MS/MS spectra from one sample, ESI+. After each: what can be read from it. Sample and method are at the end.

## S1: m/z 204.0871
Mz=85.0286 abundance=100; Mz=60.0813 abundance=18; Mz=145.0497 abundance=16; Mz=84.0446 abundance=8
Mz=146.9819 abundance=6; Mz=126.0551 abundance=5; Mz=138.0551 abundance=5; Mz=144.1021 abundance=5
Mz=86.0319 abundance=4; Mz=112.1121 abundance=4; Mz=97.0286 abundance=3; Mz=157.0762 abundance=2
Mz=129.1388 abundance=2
Ion formula C8H14NO5+; adduct and structure open. A better scan would help confirm this. Eluted at 0.4 min.
Fragment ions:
145.0497 = C6H9O4+ loss of C2H5NO
138.0551 = C7H8NO2+ loss of CH6O3
126.0551 = C6H8NO2+ loss of C2H6O3
85.0286 = C4H5O2+
84.0446 = C4H6NO+
60.0813 = C3H10N+

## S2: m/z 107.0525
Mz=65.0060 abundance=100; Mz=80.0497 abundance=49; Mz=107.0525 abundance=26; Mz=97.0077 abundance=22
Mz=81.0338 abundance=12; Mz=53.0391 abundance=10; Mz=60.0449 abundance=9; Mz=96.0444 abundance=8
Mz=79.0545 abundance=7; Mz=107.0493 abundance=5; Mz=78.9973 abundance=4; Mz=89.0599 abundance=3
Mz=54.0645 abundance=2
C4H11OS+; most likely C4H10OS as [M+H]+. No structure assigned. Eluted at 0.5 min.
Fragment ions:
107.0525 = C4H11OS+ precursor
65.0060 = CH5OS+ loss of C3H6
53.0391 = C4H5+ loss of H6OS

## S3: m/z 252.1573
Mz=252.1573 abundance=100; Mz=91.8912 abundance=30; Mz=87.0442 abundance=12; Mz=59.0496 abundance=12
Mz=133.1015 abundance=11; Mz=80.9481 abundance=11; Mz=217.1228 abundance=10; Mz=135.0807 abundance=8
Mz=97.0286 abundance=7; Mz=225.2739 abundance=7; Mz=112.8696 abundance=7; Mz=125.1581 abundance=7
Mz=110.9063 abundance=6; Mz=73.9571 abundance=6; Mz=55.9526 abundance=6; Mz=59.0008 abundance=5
Ion formula C12H23NNaO3+; adduct and structure open. This ion alone may not settle the call. Eluted at 3.4 min.

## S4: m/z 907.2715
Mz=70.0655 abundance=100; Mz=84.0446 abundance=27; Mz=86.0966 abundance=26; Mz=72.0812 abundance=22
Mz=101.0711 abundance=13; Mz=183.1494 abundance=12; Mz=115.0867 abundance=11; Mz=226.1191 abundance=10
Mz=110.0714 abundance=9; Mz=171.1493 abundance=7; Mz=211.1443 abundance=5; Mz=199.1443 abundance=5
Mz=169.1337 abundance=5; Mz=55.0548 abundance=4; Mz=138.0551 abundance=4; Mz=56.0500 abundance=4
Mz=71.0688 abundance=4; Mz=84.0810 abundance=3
Small ions: 171.1493 C9H19N2O+, 115.0867 C5H11N2O+, 110.0714 C5H8N3+, 101.0711 C4H9N2O+, 86.0966 C5H12N+, 84.0446 C4H6NO+, 72.0812 C4H10N+, 70.0655 C4H8N+. Possible markers: 86.0966 (leucine or isoleucine immonium), 84.0446 (glutamate or glutamine fragment), 70.0655 (proline immonium). Eluted at 3.8 min.

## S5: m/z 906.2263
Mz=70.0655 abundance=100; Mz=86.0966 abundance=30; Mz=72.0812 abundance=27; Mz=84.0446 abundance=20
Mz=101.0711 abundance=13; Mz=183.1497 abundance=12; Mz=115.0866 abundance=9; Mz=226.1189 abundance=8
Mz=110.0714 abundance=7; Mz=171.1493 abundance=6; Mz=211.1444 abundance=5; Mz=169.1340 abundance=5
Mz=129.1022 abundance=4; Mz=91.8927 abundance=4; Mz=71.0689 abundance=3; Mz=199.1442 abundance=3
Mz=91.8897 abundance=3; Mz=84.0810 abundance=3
Small ions: 171.1493 C9H19N2O+, 115.0866 C5H11N2O+, 110.0714 C5H8N3+, 101.0711 C4H9N2O+, 86.0966 C5H12N+, 84.0446 C4H6NO+, 72.0812 C4H10N+, 70.0655 C4H8N+. Possible markers: 86.0966 (leucine or isoleucine immonium), 84.0446 (glutamate or glutamine fragment), 70.0655 (proline immonium). Eluted at 3.8 min.

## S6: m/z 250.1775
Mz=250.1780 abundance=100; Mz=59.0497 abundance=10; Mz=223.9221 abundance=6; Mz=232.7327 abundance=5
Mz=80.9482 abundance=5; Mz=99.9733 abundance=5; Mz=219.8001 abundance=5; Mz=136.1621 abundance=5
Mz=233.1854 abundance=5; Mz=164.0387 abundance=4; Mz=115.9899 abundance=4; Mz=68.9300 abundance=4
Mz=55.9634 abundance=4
Tentative composition C13H25NNaO2+. This ion alone may not settle the call. Eluted at 3.8 min.

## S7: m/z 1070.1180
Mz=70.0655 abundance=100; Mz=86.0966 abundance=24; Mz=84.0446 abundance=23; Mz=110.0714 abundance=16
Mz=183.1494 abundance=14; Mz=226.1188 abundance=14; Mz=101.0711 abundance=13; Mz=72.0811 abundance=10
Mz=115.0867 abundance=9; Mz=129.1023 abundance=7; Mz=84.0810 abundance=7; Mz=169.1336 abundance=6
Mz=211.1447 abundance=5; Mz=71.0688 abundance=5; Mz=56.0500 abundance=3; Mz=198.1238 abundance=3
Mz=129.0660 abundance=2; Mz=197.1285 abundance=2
Small ions: 169.1336 C9H17N2O+, 129.1023 C6H13N2O+, 115.0867 C5H11N2O+, 110.0714 C5H8N3+, 101.0711 C4H9N2O+, 86.0966 C5H12N+, 84.0810 C5H10N+, 84.0446 C4H6NO+, 72.0811 C4H10N+, 70.0655 C4H8N+. Possible markers: 110.0714 (histidine immonium), 86.0966 (leucine or isoleucine immonium), 84.0446 (glutamate or glutamine fragment). Eluted at 4.1 min.

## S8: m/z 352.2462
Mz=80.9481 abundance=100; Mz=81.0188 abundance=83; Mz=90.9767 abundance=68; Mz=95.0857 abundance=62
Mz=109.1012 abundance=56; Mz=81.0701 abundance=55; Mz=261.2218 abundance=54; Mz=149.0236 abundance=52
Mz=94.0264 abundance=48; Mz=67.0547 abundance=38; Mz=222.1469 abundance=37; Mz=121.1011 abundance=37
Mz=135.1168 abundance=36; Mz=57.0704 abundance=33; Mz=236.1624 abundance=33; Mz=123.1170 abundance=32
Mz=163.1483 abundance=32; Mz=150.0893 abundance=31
C18H35NNaO4+; most likely C18H35NO4 as [M+Na]+. No structure assigned. A better scan would help confirm this. Eluted at 5.7 min.
Fragment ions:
261.2218 = C18H29O+ loss of H6NNaO3
236.1624 = C12H23NNaO2+
222.1469 = C11H21NNaO2+
163.1483 = C12H19+
150.0893 = C7H13NNaO+
135.1168 = C10H15+
123.1170 = C9H15+
121.1011 = C9H13+
109.1012 = C8H13+
95.0857 = C7H11+
94.0264 = C3H5NNaO+
81.0701 = C6H9+
81.0188 = CH5O4+
67.0547 = C5H7+
57.0704 = C4H9+
Structure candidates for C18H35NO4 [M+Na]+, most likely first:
CCCCCCCCC1OOC(CCCCCCCC(N)=O)O1 (in silico), p=0.11
none of these, p=0.89

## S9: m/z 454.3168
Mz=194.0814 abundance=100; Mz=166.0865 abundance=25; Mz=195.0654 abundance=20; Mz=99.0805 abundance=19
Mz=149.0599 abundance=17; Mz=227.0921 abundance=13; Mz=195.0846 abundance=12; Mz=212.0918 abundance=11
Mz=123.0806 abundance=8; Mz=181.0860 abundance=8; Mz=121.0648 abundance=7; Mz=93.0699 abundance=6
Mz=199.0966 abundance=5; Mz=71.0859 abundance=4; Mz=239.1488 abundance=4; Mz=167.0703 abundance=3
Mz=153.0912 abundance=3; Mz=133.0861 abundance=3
Tentative formulas, best first: C25H44NO6+ (92% of fragment height). If C25H44NO6+: peaks explained: 227.0921 C11H15O5+, 212.0918 C10H14NO4+, 199.0966 C10H15O4+, 195.0654 C10H11O4+, 194.0814 C10H12NO3+, 181.0860 C10H13O3+, 166.0865 C9H12NO2+, 149.0599 C9H9O2+, 123.0806 C8H11O+, 121.0648 C8H9O+, 99.0805 C6H11O+, 93.0699 C7H9+, 71.0859 C5H11+. Eluted at 5.7 min.

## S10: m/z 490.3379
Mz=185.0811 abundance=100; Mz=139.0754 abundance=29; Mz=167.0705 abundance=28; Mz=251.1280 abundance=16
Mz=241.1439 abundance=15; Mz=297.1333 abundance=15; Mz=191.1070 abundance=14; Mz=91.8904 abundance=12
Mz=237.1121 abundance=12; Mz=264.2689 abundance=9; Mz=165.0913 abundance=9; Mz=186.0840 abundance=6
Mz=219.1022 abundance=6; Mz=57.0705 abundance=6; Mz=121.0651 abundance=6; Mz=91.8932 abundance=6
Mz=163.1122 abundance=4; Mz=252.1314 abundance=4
C25H48NO8+; most likely C25H44O8 as [M+NH4]+. No structure assigned. Eluted at 6.4 min.
Fragment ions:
264.2689 = C18H34N+
251.1280 = C14H19O4+
241.1439 = C13H21O4+
237.1121 = C13H17O4+
219.1022 = C13H15O3+
191.1070 = C12H15O2+
185.0811 = C9H13O4+
167.0705 = C9H11O3+
165.0913 = C10H13O2+
163.1122 = C11H15O+
139.0754 = C8H11O2+
121.0651 = C8H9O+
57.0705 = C4H9+

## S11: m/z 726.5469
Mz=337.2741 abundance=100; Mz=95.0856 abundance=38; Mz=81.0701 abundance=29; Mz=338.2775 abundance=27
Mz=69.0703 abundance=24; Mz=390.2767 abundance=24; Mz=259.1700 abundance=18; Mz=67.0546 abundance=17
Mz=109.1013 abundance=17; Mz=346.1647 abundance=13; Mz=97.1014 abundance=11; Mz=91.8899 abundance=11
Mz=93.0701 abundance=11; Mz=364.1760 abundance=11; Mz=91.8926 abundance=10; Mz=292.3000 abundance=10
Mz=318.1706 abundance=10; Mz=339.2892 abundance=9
Tentative composition C41H77NO7P+. A better scan would help confirm this. Eluted at 6.9 min.
Fragment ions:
390.2767 = C20H41NO4P+
339.2892 = C21H39O3+
337.2741 = C21H37O3+
318.1706 = C18H24NO4+
292.3000 = C20H38N+
259.1700 = C17H23O2+
109.1013 = C8H13+
97.1014 = C7H13+
95.0856 = C7H11+
93.0701 = C7H9+
81.0701 = C6H9+
69.0703 = C5H9+
67.0546 = C5H7+

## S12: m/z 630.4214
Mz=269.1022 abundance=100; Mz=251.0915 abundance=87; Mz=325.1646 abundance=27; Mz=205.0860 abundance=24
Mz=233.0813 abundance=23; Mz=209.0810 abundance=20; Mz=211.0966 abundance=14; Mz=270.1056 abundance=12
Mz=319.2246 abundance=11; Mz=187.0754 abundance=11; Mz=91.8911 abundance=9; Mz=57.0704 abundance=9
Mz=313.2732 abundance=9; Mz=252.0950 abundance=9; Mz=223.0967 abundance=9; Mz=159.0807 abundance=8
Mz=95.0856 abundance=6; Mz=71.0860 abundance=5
Small ions: 95.0856 C7H11+, 57.0704 C4H9+. Eluted at 7.0 min.

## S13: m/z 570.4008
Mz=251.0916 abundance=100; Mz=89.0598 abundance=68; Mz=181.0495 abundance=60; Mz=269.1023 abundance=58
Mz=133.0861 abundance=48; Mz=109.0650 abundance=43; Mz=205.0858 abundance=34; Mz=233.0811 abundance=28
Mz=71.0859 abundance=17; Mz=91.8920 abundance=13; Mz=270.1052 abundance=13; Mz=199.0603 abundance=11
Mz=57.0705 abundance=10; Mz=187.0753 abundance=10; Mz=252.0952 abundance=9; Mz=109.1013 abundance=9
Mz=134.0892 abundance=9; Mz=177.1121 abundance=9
Small ions: 133.0861 C6H13O3+, 109.1013 C8H13+, 109.0650 C7H9O+, 89.0598 C4H9O2+, 71.0859 C5H11+. Possible markers: 133.0861 (polyethylene glycol unit), 89.0598 (polyethylene glycol unit). Eluted at 7.0 min.

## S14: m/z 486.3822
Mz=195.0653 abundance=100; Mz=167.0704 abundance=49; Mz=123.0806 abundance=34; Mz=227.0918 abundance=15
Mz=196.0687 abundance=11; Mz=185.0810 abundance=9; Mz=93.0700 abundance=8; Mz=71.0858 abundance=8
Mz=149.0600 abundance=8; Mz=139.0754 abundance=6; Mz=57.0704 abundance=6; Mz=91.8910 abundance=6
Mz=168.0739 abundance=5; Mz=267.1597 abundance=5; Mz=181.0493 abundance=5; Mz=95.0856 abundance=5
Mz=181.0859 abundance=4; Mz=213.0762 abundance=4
Small ions: 167.0704 C9H11O3+, 123.0806 C8H11O+, 93.0700 C7H9+, 71.0858 C5H11+, 57.0704 C4H9+. Eluted at 7.3 min.

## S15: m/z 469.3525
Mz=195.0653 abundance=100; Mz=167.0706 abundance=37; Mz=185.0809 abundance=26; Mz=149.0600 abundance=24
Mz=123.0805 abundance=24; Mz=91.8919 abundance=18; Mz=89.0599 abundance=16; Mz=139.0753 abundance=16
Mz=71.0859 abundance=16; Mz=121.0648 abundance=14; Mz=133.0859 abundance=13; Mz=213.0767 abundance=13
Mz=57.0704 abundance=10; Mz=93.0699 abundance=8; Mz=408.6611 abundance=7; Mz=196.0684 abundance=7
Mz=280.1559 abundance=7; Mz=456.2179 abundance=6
C27H49O6+; most likely C27H48O6 as [M+H]+. No structure assigned. Eluted at 7.3 min.
Fragment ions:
213.0767 = C10H13O5+
195.0653 = C10H11O4+
185.0809 = C9H13O4+
167.0706 = C9H11O3+
149.0600 = C9H9O2+
139.0753 = C8H11O2+
123.0805 = C8H11O+
121.0648 = C8H9O+
93.0699 = C7H9+
71.0859 = C5H11+
57.0704 = C4H9+

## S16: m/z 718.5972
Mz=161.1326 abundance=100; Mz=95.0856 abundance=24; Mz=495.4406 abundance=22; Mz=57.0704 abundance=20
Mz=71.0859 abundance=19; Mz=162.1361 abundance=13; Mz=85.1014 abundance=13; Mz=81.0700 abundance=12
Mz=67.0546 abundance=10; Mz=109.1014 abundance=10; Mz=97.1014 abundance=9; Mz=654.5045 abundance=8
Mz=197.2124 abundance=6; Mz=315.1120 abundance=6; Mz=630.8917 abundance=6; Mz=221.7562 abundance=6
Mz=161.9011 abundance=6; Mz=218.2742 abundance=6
Tentative composition C44H80NO6+. Eluted at 7.5 min.
Fragment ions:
495.4406 = C31H59O4+
161.1326 = C12H17+
109.1014 = C8H13+
97.1014 = C7H13+
95.0856 = C7H11+
85.1014 = C6H13+
81.0700 = C6H9+
71.0859 = C5H11+
67.0546 = C5H7+
57.0704 = C4H9+

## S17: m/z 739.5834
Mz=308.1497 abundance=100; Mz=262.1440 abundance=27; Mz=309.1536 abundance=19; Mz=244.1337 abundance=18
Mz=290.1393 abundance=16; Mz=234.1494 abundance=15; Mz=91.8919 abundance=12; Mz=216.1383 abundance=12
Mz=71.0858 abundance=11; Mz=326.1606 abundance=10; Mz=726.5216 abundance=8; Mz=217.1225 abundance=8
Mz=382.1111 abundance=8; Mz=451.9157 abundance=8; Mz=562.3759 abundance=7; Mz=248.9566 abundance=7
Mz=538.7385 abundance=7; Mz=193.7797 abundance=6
Tentative composition C45H80NaO6+. This ion alone may not settle the call. Much of the strong signal is not assigned to this ion. Eluted at 7.9 min.

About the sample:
Organism or sample type: Homo sapiens
Instrument: Q Exactive
Material: human milk
